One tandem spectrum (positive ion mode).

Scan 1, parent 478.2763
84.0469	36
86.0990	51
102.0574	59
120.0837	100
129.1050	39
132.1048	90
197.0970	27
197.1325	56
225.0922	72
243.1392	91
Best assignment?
Ion formula probably C19H40N7O5S+. Another ion of the same compound would help confirm this. Confidence 0.65. Elutes at 170 s.

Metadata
Sample origin: Mus musculus
Acquired on: impact
Preparation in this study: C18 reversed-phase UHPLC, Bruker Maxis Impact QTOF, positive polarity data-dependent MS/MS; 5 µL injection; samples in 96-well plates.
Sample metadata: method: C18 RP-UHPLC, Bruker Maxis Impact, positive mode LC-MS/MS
Tags: GNPS, Metabolomics, mus musculus
MassIVE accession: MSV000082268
